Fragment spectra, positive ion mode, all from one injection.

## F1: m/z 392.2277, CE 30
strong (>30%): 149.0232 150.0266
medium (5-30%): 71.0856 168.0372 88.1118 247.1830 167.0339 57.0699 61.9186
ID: Ion formula probably C18H34NO8+. Another ion of the same compound would help confirm this. The spectrum may be mixed. Observed at 488 s.
Assigned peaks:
- 57.0699 C4H9+
- 71.0856 C5H11+
- 88.1118 C5H14N+
- 149.0232 C8H5O3+
- 167.0339 C8H7O4+

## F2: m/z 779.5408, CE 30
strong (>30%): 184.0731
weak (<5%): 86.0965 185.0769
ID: Likely the lipid PC 36:6 (C44H76NO8P, [M+H]+). What was isolated is the M+1 isotope of that ion. Observed at 488 s.

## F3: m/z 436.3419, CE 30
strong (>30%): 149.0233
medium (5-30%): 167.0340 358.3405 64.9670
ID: Ion formula probably C26H46NO4+. Likely class: Benzene and substituted derivatives. Observed at 490 s.
Ranked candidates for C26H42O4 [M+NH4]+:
- Dinonyl phthalate, CCCCCCCCCOC(=O)c1ccccc1C(=O)OCCCCCCCCC, p=18%
- Octyl decyl phthalate, CCCCCCCCCCOC(=O)c1ccccc1C(=O)OCCCCCCCC, p=6%
- 2-octadecoxycarbonylbenzoic acid, CCCCCCCCCCCCCCCCCCOC(=O)c1ccccc1C(=O)O, p=6%
- bis(2-ethylheptyl) benzene-1,2-dicarboxylate, CCCCCC(CC)COC(=O)c1ccccc1C(=O)OCC(CC)CCCCC, p=4%
- 2-(16-methylheptadecan-7-yloxycarbonyl)benzoic acid, CCCCCCC(CCCCCCCCC(C)C)OC(=O)c1ccccc1C(=O)O, p=4%
- something else, p=62%
Assigned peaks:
- 149.0233 C8H5O3+
- 167.0340 C8H7O4+

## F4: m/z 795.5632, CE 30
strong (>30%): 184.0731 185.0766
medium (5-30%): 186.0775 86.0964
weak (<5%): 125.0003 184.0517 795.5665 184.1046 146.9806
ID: Tentatively the lipid PC 36:6 (C44H76NO8P, [M+NH4]+). Another ion of the same compound would help confirm this. Observed at 490 s.
Assigned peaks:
- 86.0964 C5H12N+
- 184.0731 C5H15NO4P+
- 795.5665 C44H80N2O8P+ precursor

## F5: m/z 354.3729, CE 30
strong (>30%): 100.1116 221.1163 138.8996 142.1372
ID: Ion formula probably C23H48NO+. A better scan would help confirm this. Much of the strong signal is not assigned to this ion. Observed at 490 s.

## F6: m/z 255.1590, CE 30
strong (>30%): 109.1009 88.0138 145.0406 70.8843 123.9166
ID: Ion formula probably C14H23O4+. A better scan would help confirm this. Much of the strong signal is not assigned to this ion. The spectrum may be mixed. Observed at 490 s.

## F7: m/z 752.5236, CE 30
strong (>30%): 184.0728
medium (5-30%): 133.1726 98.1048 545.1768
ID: Composition C42H75NO8P+; not identified further. A better scan would help confirm this. Observed at 490 s.
Assigned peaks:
- 184.0728 C5H15NO4P+

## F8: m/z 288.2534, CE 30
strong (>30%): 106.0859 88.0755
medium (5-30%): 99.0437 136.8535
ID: [M+H]+ of C16H33NO3; a weak lead is Lauryl diethanolamide, CCCCCCCCCCCC(=O)N(CCO)CCO or something close to it. The spectrum may be mixed. Observed at 491 s.
Ranked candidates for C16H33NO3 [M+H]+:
- Lauryl diethanolamide, CCCCCCCCCCCC(=O)N(CCO)CCO, p=32%
- something else, p=68%
Assigned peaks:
- 88.0755 C4H10NO+
- 99.0437 C5H7O2+
- 106.0859 C4H12NO2+

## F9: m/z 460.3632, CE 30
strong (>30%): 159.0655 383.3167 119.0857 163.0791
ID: Ion formula probably C25H50NO6+. The spectrum may be mixed. Observed at 491 s.
Assigned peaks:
- 119.0857 C9H11+
- 159.0655 C7H11O4+

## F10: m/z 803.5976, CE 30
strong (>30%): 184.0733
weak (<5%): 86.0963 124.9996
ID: Likely the lipid PC 36:2;O (C44H84NO9P, [M+H]+). What was isolated is the M+1 isotope of that ion. The spectrum may be mixed. Observed at 492 s.

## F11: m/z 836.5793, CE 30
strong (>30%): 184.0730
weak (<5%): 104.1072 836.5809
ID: Ion formula probably C47H83NO9P+. Observed at 492 s.
Assigned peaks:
- 184.0730 C5H15NO4P+
- 836.5809 C47H83NO9P+ precursor

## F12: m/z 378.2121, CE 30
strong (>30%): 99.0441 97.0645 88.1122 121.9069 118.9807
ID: Ion formula probably C17H32NO8+. A better scan would help confirm this. Observed at 492 s.
Ranked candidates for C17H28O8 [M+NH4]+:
- C(OCC(COCC1CO1)(COCC1CO1)COCC1CO1)C1CO1, p=13%
- something else, p=87%
Assigned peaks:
- 88.1122 C5H14N+
- 97.0645 C6H9O+
- 99.0441 C5H7O2+

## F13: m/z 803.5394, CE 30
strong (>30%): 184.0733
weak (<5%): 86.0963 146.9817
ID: Composition C44H78NNaO8P+; not identified further. What was isolated is the M+1 isotope of that ion. Observed at 493 s.

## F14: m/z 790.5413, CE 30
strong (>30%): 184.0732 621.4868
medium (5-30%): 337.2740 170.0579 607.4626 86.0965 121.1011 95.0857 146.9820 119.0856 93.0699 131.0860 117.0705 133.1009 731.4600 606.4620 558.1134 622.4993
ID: C45H77NO8P+; most likely C45H76NO8P as [M+H]+. No structure assigned. Observed at 493 s.
Ranked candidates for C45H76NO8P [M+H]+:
- CCC=CCC=CCC=CCC=CCC=CCCCC(=O)OC(COC(=O)CCCCCCCC=CCC=CCCCCC)COP(=O)(O)OCCN(C)C, p=22%
- CCC=CCC=CCC=CCC=CCC=CCCCC(=O)OCC(COP(=O)(O)OCCN(C)C)OC(=O)CCCCCCCC=CCC=CCCCCC, p=17%
- something else, p=61%
Assigned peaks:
- 86.0965 C5H12N+
- 93.0699 C7H9+
- 95.0857 C7H11+
- 117.0705 C9H9+
- 119.0856 C9H11+
- 121.1011 C9H13+
- 131.0860 C10H11+
- 133.1009 C10H13+
- 170.0579 C4H13NO4P+
- 184.0732 C5H15NO4P+
- 337.2740 C21H37O3+
- 606.4620 C36H65NO4P+
- 621.4868 C41H65O4+

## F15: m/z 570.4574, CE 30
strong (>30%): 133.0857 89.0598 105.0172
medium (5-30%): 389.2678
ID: C29H64NO9+; most likely C29H60O9 as [M+NH4]+. No structure assigned. Likely class: Organooxygen compounds. A better scan would help confirm this. Observed at 493 s.
Ranked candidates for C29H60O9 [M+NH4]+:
- CCCCCCCCCCCCCOCCOCCOCCOCCOCCOCCOCCOCCO, p=29%
- CC(C)CCCCCCCCCCOCCOCCOCCOCCOCCOCCOCCOCCO, p=4%
- CCCCCCCCCCCCOCC(C)OCCOCCOCCOCCOCCOCCOCCO, p=3%
- something else, p=64%
Assigned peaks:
- 89.0598 C4H9O2+
- 105.0172 C3H5O4+
- 133.0857 C6H13O3+

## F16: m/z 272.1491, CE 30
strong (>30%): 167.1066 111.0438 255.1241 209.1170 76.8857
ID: Ion formula probably C13H22NO5+. The spectrum may be mixed. Observed at 494 s.
Assigned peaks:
- 111.0438 C6H7O2+
- 167.1066 C10H15O2+
- 209.1170 C12H17O3+ loss of CH5NO2

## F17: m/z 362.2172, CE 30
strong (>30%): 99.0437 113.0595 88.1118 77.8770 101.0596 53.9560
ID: Ion formula probably C17H32NO7+. A better scan would help confirm this. Observed at 494 s.
Assigned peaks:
- 99.0437 C5H7O2+
- 101.0596 C5H9O2+
- 113.0595 C6H9O2+

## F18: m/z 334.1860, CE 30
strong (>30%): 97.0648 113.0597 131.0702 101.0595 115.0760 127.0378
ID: C15H28NO7+; most likely C15H24O7 as [M+NH4]+. No structure assigned. Observed at 494 s.
Assigned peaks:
- 97.0648 C6H9O+
- 101.0595 C5H9O2+
- 113.0597 C6H9O2+
- 115.0760 C6H11O2+
- 127.0378 C6H7O3+
- 131.0702 C6H11O3+

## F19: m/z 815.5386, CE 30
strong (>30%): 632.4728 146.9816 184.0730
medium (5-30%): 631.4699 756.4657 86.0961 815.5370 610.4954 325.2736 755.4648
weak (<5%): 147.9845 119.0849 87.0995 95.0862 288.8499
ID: Ion formula probably C45H78NNaO8P+. Observed at 494 s.

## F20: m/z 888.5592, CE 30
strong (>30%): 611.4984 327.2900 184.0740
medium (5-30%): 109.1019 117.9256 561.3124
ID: Likely the lipid PI 37:5 (C46H79O13P, [M+NH4]+). Observed at 494 s.

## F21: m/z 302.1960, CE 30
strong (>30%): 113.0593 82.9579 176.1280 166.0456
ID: Ion formula probably C15H28NO5+. Observed at 494 s.
Assigned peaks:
- 113.0593 C6H9O2+
- 176.1280 C8H18NO3+

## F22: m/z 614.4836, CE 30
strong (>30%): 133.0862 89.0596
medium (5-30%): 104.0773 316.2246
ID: C31H68NO10+; most likely C31H64O10 as [M+NH4]+. No structure assigned. Observed at 495 s.
Ranked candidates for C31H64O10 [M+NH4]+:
- CCCCCCCCCCCCCOCCOCCOCCOCCOCCOCCOCCOCCOCCO, p=18%
- something else, p=82%
Assigned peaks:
- 89.0596 C4H9O2+
- 133.0862 C6H13O3+

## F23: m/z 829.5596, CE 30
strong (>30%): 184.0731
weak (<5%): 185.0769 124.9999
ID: Likely the lipid PC 40:9 (C48H78NO8P, [M+H]+). What was isolated is the M+1 isotope of that ion. Observed at 495 s.

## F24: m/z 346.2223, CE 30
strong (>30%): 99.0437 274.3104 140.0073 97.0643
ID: Composition C17H32NO6+; not identified further. A better scan would help confirm this. Observed at 496 s.
Assigned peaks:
- 97.0643 C6H9O+
- 99.0437 C5H7O2+

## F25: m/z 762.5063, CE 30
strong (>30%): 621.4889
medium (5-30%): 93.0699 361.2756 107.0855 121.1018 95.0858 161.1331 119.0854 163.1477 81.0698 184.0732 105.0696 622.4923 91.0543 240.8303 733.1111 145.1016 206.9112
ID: Composition C43H73NO8P+; not identified further. Observed at 496 s.
Assigned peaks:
- 81.0698 C6H9+
- 91.0543 C7H7+
- 93.0699 C7H9+
- 95.0858 C7H11+
- 105.0696 C8H9+
- 107.0855 C8H11+
- 119.0854 C9H11+
- 121.1018 C9H13+
- 145.1016 C11H13+
- 161.1331 C12H17+
- 163.1477 C12H19+
- 184.0732 C5H15NO4P+
- 361.2756 C26H35N+•

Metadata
Acquired on: Thermo Orbitrap ID-X Tribrid
Sample: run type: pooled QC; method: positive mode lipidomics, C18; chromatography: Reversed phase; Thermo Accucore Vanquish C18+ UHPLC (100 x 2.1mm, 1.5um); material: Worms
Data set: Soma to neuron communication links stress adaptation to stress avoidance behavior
